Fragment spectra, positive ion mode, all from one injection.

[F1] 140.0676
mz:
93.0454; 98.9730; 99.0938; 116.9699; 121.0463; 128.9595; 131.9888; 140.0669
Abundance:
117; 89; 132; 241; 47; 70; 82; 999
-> Ion formula probably C5H11NNaO2+. Another ion of the same compound would help confirm this. Retention 10.5 min.

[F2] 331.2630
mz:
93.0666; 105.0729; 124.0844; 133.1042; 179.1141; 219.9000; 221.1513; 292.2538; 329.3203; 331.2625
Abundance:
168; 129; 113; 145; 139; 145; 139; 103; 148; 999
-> Composition C22H35O2+; not identified further. This scan alone may not settle the call. Retention 10.5 min.

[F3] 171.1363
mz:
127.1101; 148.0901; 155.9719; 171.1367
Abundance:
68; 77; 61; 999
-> Composition C10H19O2+; not identified further. This scan alone may not settle the call. Retention 10.6 min.

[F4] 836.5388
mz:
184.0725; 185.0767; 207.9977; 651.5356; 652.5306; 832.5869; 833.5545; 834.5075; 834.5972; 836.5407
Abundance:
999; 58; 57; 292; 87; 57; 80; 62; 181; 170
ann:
-; -; C5H7NO6P+; -; -; -; -; -; -; C46H79NO10P+ precursor
-> Lipid PS 40:6 (C46H78NO10P, [M+H]+); chains and positions are not fixed. This scan alone may not settle the call. Confidence 0.91. Retention 10.8 min.

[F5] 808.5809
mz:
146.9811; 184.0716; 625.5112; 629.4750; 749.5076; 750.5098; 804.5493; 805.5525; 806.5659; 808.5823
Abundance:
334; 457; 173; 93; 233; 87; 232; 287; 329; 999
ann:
C2H5NaO4P+; -; -; -; C41H75NaO8P+ (loss of C3H9N); -; -; -; -; C44H84NNaO8P+ precursor
-> Ion formula probably C44H84NNaO8P+. Likely class: Glycerophospholipids. Confidence 0.64. Retention 10.9 min.

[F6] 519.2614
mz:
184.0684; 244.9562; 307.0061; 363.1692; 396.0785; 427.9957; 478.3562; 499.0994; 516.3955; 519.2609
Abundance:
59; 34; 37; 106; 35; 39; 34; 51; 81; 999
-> Unknown. Retention 10.9 min.

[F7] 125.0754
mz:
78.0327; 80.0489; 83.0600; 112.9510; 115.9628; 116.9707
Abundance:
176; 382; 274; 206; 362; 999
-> Unassigned. Retention 10.9 min.

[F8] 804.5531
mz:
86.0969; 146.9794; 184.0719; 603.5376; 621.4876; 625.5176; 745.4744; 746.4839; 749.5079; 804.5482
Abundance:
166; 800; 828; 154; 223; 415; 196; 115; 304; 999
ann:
C5H12N+; -; C5H15NO4P+; -; C41H65O4+; -; C43H70O8P+ (loss of C3H9N); -; C43H74O8P+ (loss of C3H5N); C46H79NO8P+ precursor
-> Likely the lipid PC 38:7 (C46H78NO8P, [M+H]+). This scan alone may not settle the call. Confidence 0.76. Retention 11.0 min.

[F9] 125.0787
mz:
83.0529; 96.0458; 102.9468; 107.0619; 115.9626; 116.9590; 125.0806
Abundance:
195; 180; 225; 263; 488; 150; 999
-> Reads as inorganic or metal-containing ion. This scan alone may not settle the call. Confidence 0.63. Retention 11.3 min.

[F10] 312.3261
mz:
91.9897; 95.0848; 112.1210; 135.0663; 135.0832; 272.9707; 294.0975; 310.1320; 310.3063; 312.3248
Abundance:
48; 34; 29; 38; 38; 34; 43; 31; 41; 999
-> Ion formula probably C20H42NO+. This scan alone may not settle the call. Retention 11.5 min.

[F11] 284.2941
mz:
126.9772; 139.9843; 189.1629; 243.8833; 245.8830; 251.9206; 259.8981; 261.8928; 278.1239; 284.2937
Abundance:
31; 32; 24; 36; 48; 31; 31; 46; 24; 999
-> Ion formula probably C18H38NO+. Retention 12.0 min.

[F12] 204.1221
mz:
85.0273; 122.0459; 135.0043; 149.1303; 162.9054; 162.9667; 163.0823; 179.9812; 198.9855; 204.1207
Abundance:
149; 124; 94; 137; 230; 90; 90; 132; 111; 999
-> Ion formula probably C9H18NO4+. Retention 12.4 min.

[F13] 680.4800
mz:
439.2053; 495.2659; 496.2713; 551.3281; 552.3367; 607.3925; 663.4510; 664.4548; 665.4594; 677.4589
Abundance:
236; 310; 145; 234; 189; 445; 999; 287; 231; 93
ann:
-; C30H40O4P+; -; C34H48O4P+; -; -; C42H64O4P+ (loss of NH3); -; -; -
-> [M+NH4]+ of C42H63O4P; best candidate, uncertain: Tris(2,4-di-tert-butylphenyl)phosphate, CC(C)(C)c1ccc(OP(=O)(Oc2ccc(C(C)(C)C)cc2C(C)(C)C)Oc2ccc(C(C)(C)C)cc2C(C)(C)C)c(C(C)(C)C)c1. Likely class: Organic phosphoric acids and derivatives. Confidence 0.63. Retention 12.5 min.
Ranked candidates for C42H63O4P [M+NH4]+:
- Tris(2,4-di-tert-butylphenyl)phosphate, CC(C)(C)c1ccc(OP(=O)(Oc2ccc(C(C)(C)C)cc2C(C)(C)C)Oc2ccc(C(C)(C)C)cc2C(C)(C)C)c(C(C)(C)C)c1, p=0.63
- none of these, p=0.37

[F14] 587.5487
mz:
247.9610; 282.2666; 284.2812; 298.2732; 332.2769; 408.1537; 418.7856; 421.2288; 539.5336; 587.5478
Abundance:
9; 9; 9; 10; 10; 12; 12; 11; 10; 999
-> Composition C36H72N2NaO2+; not identified further. Another ion of the same compound would help confirm this. Retention 12.5 min.

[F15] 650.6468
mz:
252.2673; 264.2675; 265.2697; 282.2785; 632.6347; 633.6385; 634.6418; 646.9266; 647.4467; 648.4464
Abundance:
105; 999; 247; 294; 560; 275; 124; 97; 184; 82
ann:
C17H34N+; C18H34N+; -; C18H36NO+; C42H82NO2+ (loss of H2O); -; -; -; -; -
-> Ion C42H84NO3+, likely [M+H]+ of C42H83NO3; structure open. Likely class: Sphingolipids. Confidence 0.96. Retention 12.5 min.

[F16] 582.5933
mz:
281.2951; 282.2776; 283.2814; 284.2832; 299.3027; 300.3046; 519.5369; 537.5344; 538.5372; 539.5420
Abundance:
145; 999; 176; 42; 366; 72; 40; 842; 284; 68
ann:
C18H37N2+; C18H36NO+; -; -; C18H39N2O+; -; -; C34H69N2O2+ (loss of C2H7N); -; -
-> Tentatively N-[2-(hexadecanoylamino)ethyl]octadecanamide, CCCCCCCCCCCCCCCCCC(=O)NCCNC(=O)CCCCCCCCCCCCCCC or a related isomer (C36H72N2O2, [M+NH4]+). Confidence 0.69. Retention 12.6 min.
Ranked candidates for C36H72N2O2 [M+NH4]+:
- N-[2-(hexadecanoylamino)ethyl]octadecanamide, CCCCCCCCCCCCCCCCCC(=O)NCCNC(=O)CCCCCCCCCCCCCCC, p=0.69
- none of these, p=0.31

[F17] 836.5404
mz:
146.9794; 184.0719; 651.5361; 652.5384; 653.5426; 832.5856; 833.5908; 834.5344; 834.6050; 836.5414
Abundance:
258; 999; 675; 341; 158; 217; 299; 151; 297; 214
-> Ion C46H79NO10P+, likely [M+H]+ of C46H78NO10P; structure open. Retention 12.6 min.

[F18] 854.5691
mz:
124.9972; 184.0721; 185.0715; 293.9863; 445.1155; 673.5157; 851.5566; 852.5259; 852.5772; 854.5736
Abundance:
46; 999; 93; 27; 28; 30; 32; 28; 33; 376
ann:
-; C5H15NO4P+; -; -; -; -; -; -; -; -
-> Lipid PC 42:10 (C50H80NO8P, [M+H]+); chains and positions are not fixed. This scan alone may not settle the call. Confidence 0.91. Retention 12.6 min.

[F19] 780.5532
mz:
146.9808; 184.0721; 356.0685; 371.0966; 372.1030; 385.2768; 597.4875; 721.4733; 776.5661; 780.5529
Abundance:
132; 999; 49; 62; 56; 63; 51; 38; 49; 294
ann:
-; C5H15NO4P+; -; -; -; -; C39H65O4+; -; -; -
-> Ion C44H79NO8P+, likely [M+H]+ of C44H78NO8P; structure open. Likely class: Glycerophospholipids. Confidence 0.87. Retention 13.1 min.

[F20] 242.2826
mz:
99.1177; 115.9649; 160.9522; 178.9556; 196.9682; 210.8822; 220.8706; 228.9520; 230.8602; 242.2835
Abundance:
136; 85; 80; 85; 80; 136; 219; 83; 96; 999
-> Ion formula probably C16H36N+. Retention 13.2 min.

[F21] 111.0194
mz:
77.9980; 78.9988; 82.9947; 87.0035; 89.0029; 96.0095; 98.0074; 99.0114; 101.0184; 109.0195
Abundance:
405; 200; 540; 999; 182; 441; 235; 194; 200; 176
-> Ion formula probably C2H8O3P+. This scan alone may not settle the call. Much of the strong signal is not assigned to this ion. Retention 14.5 min.

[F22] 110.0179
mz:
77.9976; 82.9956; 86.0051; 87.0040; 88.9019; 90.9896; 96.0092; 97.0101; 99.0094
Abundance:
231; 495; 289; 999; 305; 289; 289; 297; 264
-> Reads as magnesium adduct ion (MgC2H7O2Na+). This scan alone may not settle the call. Confidence 0.80. Retention 14.6 min.

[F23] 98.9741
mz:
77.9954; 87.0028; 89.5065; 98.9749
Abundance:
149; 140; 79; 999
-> Ion formula probably H3O4S+. Possibly formed in the source. Retention 14.6 min.

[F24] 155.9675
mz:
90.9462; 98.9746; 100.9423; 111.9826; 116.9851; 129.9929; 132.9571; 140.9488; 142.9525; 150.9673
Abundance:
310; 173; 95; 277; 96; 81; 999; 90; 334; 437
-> Reads as inorganic or metal-containing ion. Confidence 0.80. Retention 15.0 min.

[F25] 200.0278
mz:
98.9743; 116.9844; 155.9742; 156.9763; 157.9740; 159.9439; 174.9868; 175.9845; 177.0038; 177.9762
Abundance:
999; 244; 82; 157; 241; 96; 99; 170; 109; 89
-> Reads as inorganic or metal-containing ion. Confidence 0.80. Retention 15.0 min.

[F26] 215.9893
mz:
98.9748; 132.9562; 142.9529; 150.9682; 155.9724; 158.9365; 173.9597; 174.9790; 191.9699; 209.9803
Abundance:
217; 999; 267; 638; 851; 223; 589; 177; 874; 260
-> Reads as inorganic or metal-containing ion. Confidence 0.80. Retention 15.0 min.

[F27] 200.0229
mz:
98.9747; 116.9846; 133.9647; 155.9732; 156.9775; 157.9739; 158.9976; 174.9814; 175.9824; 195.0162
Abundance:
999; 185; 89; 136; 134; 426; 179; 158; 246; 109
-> Reads as inorganic or metal-containing ion. This scan alone may not settle the call. Confidence 0.76. Retention 15.0 min.

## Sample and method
Source: Mus musculus
Instrument: maXis
Health: autism spectrum disorder model
Data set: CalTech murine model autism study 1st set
